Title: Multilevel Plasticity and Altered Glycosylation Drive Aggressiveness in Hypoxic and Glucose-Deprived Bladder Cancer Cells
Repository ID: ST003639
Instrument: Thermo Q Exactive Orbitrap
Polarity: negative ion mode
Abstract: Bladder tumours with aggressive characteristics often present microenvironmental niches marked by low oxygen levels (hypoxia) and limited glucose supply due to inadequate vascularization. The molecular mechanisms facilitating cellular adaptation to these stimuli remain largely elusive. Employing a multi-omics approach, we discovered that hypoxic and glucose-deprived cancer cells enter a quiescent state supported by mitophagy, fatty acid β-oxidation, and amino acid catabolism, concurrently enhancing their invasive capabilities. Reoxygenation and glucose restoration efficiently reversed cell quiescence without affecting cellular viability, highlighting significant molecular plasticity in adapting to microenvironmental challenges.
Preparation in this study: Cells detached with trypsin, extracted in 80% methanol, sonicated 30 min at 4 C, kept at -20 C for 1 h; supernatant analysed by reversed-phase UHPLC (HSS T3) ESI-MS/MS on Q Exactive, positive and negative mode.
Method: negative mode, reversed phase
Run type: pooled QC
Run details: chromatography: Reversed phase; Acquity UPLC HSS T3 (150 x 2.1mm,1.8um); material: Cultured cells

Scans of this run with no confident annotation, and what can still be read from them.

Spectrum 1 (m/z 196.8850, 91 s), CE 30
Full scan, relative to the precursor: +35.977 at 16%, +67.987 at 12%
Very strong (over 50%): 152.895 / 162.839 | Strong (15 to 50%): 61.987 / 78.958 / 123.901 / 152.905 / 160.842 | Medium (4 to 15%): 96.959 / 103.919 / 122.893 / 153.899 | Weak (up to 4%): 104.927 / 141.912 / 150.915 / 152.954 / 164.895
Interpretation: Reads as inorganic or metal-containing ion.

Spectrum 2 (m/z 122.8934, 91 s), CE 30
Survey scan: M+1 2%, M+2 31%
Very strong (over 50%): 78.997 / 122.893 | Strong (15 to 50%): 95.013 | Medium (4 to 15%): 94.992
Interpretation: Reads as inorganic or metal-containing ion. This scan alone may not settle the call.

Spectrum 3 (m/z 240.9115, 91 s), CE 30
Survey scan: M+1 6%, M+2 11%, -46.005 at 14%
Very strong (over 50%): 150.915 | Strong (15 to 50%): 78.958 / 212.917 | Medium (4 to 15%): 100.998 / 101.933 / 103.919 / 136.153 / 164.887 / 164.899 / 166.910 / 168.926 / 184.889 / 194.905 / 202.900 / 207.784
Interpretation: Reads as inorganic or metal-containing ion.
